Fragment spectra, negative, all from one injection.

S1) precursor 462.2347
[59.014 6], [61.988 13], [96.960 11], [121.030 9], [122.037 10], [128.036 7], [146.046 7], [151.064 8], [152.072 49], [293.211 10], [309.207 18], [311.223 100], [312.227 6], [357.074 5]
Small ions: 152.072 C8H10NO2-, 146.046 C5H8NO4-, 128.036 C5H6NO3-, 59.014 C2H3O2-. Collision energy 27.5.

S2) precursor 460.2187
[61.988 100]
Ion formula probably C21H34NO10-. (p = 0.51). Collision energy 27.5.

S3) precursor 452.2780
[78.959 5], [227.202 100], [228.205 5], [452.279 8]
Likely formula C21H44NO7P ([M-H]-, ion C21H43NO7P-). Class: Glycerophospholipids. (p = 0.97). Collision energy 27.5.
Structure candidates for C21H44NO7P [M-H]-, most likely first: CCCCCCCCCCCCCC(=O)OCC(O)COP(=O)(O)OCCN(C)C 30% | other 70%
Peaks: 452.279 precursor | 227.202 C14H27O2- | 78.959 O3P-

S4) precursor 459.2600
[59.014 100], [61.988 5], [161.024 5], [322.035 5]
Ion formula probably C23H39O9-. (p = 0.79). Collision energy 27.5.
Peaks: 161.024 C9H5O3- | 59.014 C2H3O2-

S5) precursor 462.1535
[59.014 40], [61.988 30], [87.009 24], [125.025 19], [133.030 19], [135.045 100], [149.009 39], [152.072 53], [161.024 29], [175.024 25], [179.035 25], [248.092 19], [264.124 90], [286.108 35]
Ranked ion formulas (unconfirmed): C22H28N3O4S2- (score 0.20, explains 100%). Small ions: 152.072 C8H10NO2-, 125.025 C6H5O3-, 87.009 C3H3O3-, 59.014 C2H3O2-. Collision energy 27.5.

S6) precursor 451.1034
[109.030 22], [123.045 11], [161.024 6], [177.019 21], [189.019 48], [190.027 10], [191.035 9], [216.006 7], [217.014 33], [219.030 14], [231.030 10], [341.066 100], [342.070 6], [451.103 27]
Likely formula C24H20O9 ([M-H]-, ion C24H19O9-). Class: Flavonoids. (p = 1.00). Collision energy 27.5.
Structure candidates for C24H20O9 [M-H]-, most likely first: Cinchonain-Ib, O=C1CC(c2ccc(O)c(O)c2)c2c(cc(O)c3c2OC(c2ccc(O)c(O)c2)C(O)C3)O1 30% | cinchonain Id, O=C1CC(c2ccc(O)c(O)c2)c2c(O)cc3c(c2O1)CC(O)C(c1ccc(O)c(O)c1)O3 21% | O=C1CC(c2ccc(O)c(O)c2)c2c(cc3c(c2O)CC(O)C(c2ccc(O)c(O)c2)O3)O1 5% | other 44%
Peaks: 451.103 precursor | 341.066 C18H13O7- (loss of C6H6O2) | 231.030 C12H7O5- | 219.030 C11H7O5- | 191.035 C10H7O4- | 190.027 C10H6O4-• | 177.019 C9H5O4- | 161.024 C9H5O3- | 123.045 C7H7O2- | 109.030 C6H5O2-

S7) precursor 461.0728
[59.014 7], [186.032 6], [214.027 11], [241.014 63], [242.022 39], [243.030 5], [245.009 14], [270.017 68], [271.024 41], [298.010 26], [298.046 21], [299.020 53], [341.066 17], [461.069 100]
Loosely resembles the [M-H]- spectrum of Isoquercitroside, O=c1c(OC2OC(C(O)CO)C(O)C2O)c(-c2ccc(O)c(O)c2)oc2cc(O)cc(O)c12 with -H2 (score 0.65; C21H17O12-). Mass differences fit C6H10O5 to 299.020. Small ions: 59.014 C2H3O2-. Collision energy 27.5.

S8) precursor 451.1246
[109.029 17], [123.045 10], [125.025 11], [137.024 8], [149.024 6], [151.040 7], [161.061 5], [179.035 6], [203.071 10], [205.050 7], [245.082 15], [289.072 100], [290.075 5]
Tentatively Catechin 7-O-glucopyranoside, OCC1OC(Oc2cc(O)c3c(c2)OC(c2ccc(O)c(O)c2)C(O)C3)C(O)C(O)C1O or a related isomer (C21H24O11, [M-H]-). Class: Flavonoids. (p = 0.53). Collision energy 27.5.
Structure candidates for C21H24O11 [M-H]-, most likely first: Catechin 7-O-glucopyranoside, OCC1OC(Oc2cc(O)c3c(c2)OC(c2ccc(O)c(O)c2)C(O)C3)C(O)C(O)C1O 42% | Catechin-5-O-glucoside, OCC1OC(Oc2cc(O)cc3c2CC(O)C(c2ccc(O)c(O)c2)O3)C(O)C(O)C1O 13% | Catechin 4'-O-glucopyranoside, OCC1OC(Oc2ccc(C3Oc4cc(O)cc(O)c4CC3O)cc2O)C(O)C(O)C1O 5% | Catechin 3'-glucoside, OCC1OC(Oc2cc(C3Oc4cc(O)cc(O)c4CC3O)ccc2O)C(O)C(O)C1O 4% | OCC1OC(CO)(OC2Cc3c(O)cc(O)cc3OC2c2ccc(O)c(O)c2)C(O)C1O 3% | other 33%
Peaks: 289.072 C15H13O6- (loss of C6H10O5) | 245.082 C14H13O4- | 205.050 C11H9O4- | 203.071 C12H11O3- | 179.035 C9H7O4- | 161.061 C10H9O2- | 151.040 C8H7O3- | 149.024 C8H5O3- | 137.024 C7H5O3- | 125.025 C6H5O3- | 123.045 C7H7O2- | 109.029 C6H5O2-

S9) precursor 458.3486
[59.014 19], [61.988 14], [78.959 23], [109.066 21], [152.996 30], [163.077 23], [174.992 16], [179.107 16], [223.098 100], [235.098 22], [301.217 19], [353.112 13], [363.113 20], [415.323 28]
Small ions: 109.066 C7H9O-, 59.014 C2H3O2-. Collision energy 27.5.

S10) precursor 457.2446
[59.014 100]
Ion formula probably C23H37O9-. (p = 0.81). Collision energy 27.5.
Peaks: 59.014 C2H3O2-

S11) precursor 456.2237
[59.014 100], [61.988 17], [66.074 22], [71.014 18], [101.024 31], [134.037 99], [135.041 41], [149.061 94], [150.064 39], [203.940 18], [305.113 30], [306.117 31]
Small ions: 101.024 C4H5O3-, 71.014 C3H3O2-, 59.014 C2H3O2-. Collision energy 27.5.

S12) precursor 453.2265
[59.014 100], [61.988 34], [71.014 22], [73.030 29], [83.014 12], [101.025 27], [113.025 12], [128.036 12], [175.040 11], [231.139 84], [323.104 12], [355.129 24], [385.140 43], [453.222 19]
Small ions: 128.036 C5H6NO3-, 113.025 C5H5O3-, 101.025 C4H5O3-, 83.014 C4H3O2-, 73.030 C3H5O2-, 71.014 C3H3O2-, 59.014 C2H3O2-. Collision energy 27.5.

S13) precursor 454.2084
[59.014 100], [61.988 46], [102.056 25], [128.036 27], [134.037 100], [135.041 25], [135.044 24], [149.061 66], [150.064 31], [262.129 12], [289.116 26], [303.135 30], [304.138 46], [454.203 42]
Ion formula probably C22H32NO9-. (p = 0.61). Collision energy 27.5.
Peaks: 149.061 C9H9O2- | 134.037 C8H6O2-• | 128.036 C5H6NO3- | 102.056 C4H8NO2- | 59.014 C2H3O2-

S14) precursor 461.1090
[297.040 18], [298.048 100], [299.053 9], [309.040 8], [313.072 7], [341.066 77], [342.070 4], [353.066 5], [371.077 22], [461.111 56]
[M-H]- of C22H22O11; probably Swertiajaponin, COc1cc2oc(-c3ccc(O)c(O)c3)cc(=O)c2c(O)c1C1OC(CO)C(O)C(O)C1O or a near isomer. Class: Flavonoids. (p = 0.77). Collision energy 27.5.
Peaks: 461.111 precursor | 371.077 C19H15O8- (loss of C3H6O3) | 341.066 C18H13O7- (loss of C4H8O4) | 313.072 C17H13O6- (loss of C5H8O5) | 309.040 C17H9O6- (loss of C5H12O5) | 298.048 C16H10O6-• | 297.040 C16H9O6- (loss of C6H12O5)

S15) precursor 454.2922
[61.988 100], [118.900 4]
Ranked ion formulas (unconfirmed): C23H40N3O6- (score 0.59, explains 58%). Collision energy 27.5.

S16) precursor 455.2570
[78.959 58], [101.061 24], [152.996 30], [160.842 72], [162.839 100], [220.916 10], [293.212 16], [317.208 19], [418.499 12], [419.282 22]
Ion formula probably C24H40O6P-. Some main peaks are unassigned, so the spectrum may be mixed. Collision energy 27.5.

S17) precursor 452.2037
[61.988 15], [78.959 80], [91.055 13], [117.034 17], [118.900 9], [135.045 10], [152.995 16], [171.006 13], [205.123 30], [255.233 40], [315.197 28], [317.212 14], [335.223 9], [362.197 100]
Small ions: 117.034 C8H5O-, 91.055 C7H7-. Collision energy 27.5.

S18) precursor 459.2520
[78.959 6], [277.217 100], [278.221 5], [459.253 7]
Tentatively CCC=CCC=CCC=CCCCCCCCC(=O)OCC(O)COP(=O)(O)OCC or a related isomer (C23H41O7P, [M-H]-). Class: Glycerophospholipids. (p = 0.53). Collision energy 27.5.
Structure candidates for C23H41O7P [M-H]-, most likely first: CCC=CCC=CCC=CCCCCCCCC(=O)OCC(O)COP(=O)(O)OCC 53% | CCC=CCC=CCC=CCCCCCCCC(=O)OC(CO)COP(=O)(O)OCC (in silico) 3% | other 44%
Peaks: 459.253 precursor | 277.217 C18H29O2- (loss of C5H11O5P) | 78.959 O3P-

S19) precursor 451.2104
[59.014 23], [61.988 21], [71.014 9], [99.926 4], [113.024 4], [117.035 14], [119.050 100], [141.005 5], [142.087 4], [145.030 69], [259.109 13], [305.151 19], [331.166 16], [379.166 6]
Ion formula probably C23H27N6O4-. (p = 0.57). Collision energy 27.5.
Peaks: 331.166 C18H23N2O4- (loss of C5H4N4) | 305.151 C16H21N2O4- (loss of C7H6N4) | 259.109 C14H15N2O3- (loss of C9H12N4O) | 145.030 C9H5O2- | 142.087 C7H12NO2- | 119.050 C8H7O- | 117.035 C8H5O- | 113.024 C5H5O3- | 71.014 C3H3O2- | 59.014 C2H3O2-

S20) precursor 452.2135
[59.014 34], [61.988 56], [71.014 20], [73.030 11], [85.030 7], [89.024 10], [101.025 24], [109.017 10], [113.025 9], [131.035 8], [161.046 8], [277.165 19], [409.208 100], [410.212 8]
Ion formula probably C19H34NO11-. (p = 0.51). Collision energy 27.5.
Peaks: 409.208 C18H33O10- (loss of HNCO) | 161.046 C6H9O5- | 131.035 C5H7O4- | 113.025 C5H5O3- | 109.017 C5H3NO2-• | 101.025 C4H5O3- | 89.024 C3H5O3- | 85.030 C4H5O2- | 73.030 C3H5O2- | 71.014 C3H3O2- | 59.014 C2H3O2-

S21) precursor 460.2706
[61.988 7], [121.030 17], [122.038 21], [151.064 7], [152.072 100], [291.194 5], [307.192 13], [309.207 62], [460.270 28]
Likely formula C26H39NO6 ([M-H]-, ion C26H38NO6-). (p = 0.88). Collision energy 27.5.
Peaks: 460.270 precursor | 309.207 C18H29O4- (loss of C8H9NO2) | 307.192 C18H27O4- (loss of C8H11NO2) | 152.072 C8H10NO2- | 122.038 C7H6O2-• | 121.030 C7H5O2-

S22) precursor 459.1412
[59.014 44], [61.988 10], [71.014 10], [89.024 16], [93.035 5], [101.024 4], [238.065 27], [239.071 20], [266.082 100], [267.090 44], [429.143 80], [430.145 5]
Ion formula probably C22H23N2O9-. (p = 0.57). Collision energy 27.5.
Peaks: 267.090 C16H13NO3-• | 266.082 C16H12NO3- (loss of C6H11NO6) | 239.071 C15H11O3- | 238.065 C15H10O3-• | 101.024 C4H5O3- | 93.035 C6H5O- | 89.024 C3H5O3- | 71.014 C3H3O2- | 59.014 C2H3O2-

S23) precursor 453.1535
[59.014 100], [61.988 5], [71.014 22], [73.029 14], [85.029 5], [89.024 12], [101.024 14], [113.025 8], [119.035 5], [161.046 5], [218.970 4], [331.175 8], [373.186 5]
Small ions: 161.046 C6H9O5-, 113.025 C5H5O3-, 101.024 C4H5O3-, 89.024 C3H5O3-, 85.029 C4H5O2-, 73.029 C3H5O2-, 71.014 C3H3O2-, 59.014 C2H3O2-. Collision energy 27.5.

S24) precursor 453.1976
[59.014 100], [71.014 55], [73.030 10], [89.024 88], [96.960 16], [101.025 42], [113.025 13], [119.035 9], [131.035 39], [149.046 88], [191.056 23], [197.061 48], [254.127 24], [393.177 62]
Tentatively 3-Hexenylvicianoside, CCC=CCCOC1OC(COC2OCC(O)C(O)C2O)C(O)C(O)C1O or a related isomer (C17H30O10, [M+CH3COO]-). Class: Fatty Acyls. (p = 0.55). Collision energy 27.5.
Peaks: 393.177 C17H29O10- (loss of C2H4O2) | 197.061 C13H9O2- | 191.056 C7H11O6- | 149.046 C5H9O5- | 131.035 C5H7O4- | 119.035 C4H7O4- | 113.025 C5H5O3- | 101.025 C4H5O3- | 89.024 C3H5O3- | 73.030 C3H5O2- | 71.014 C3H3O2- | 59.014 C2H3O2-

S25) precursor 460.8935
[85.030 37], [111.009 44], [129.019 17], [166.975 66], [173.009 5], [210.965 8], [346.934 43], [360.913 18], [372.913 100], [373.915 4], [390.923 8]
Likely inorganic or metal-containing ion. (p = 0.80). Collision energy 27.5.

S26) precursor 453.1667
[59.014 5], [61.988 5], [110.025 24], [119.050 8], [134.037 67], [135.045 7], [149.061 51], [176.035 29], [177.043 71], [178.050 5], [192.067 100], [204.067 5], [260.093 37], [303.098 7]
Ion formula probably C24H25N2O7-. (p = 0.57). Collision energy 27.5.
Peaks: 260.093 C14H14NO4- (loss of C10H11NO3) | 204.067 C11H10NO3- | 192.067 C10H10NO3- | 177.043 C9H7NO3-• | 176.035 C9H6NO3- | 149.061 C9H9O2- | 135.045 C8H7O2- | 134.037 C8H6O2-• | 119.050 C8H7O- | 110.025 C5H4NO2- | 59.014 C2H3O2-

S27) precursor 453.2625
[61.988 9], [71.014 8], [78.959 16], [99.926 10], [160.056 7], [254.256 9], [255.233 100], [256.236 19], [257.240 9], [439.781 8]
Ranked ion formulas (unconfirmed): C21H42O8P- (score 0.70, explains 51%). The first would be C21H43O8P as [M-H]-. Under C21H42O8P-: assigned ions: 255.233 C16H31O2-, 78.959 O3P-, 71.014 C3H3O2-. Collision energy 27.5.

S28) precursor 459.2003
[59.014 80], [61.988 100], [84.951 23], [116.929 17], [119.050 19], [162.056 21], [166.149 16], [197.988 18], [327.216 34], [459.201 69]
Small ions: 119.050 C8H7O-, 59.014 C2H3O2-. Collision energy 27.5.

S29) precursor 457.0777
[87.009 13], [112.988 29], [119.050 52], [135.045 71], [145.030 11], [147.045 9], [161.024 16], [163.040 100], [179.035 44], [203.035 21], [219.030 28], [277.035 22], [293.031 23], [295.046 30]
Likely O=C(C=Cc1ccc(O)cc1)OC(C(=O)O)C(OC(=O)C=Cc1ccc(O)c(O)c1)C(=O)O (C22H18O11, [M-H]-). Class: Cinnamic acids and derivatives. (p = 0.72). Collision energy 27.5.
Structure candidates for C22H18O11 [M-H]-, most likely first: O=C(C=Cc1ccc(O)cc1)OC(C(=O)O)C(OC(=O)C=Cc1ccc(O)c(O)c1)C(=O)O 72% | other 28%
Peaks: 295.046 C13H11O8- (loss of C9H6O3) | 293.031 C13H9O8- (loss of C9H8O3) | 277.035 C13H9O7- (*C(C(=O)O)C(OC(=O)C=Cc1ccc(O)cc1)C(=O)O) | 219.030 C11H7O5- (*C(OC(=O)C=Cc1ccc(O)cc1)C(=O)O) | 203.035 C11H7O4- | 179.035 C9H7O4- caffeate | 163.040 C9H7O3- coumarate | 161.024 C9H5O3- | 147.045 C9H7O2- (*C(=O)C=Cc1ccc(O)cc1) | 145.030 C9H5O2- (*C(=O)C=Cc1ccc(O)cc1) | 135.045 C8H7O2- (*C=Cc1ccc(O)c(O)c1) | 119.050 C8H7O- (*C=Cc1ccc(O)cc1) | 112.988 C4HO4- | 87.009 C3H3O3-

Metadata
Source given for the study: Sagittaria trifolia
Acquired on: Q Exactive
Title: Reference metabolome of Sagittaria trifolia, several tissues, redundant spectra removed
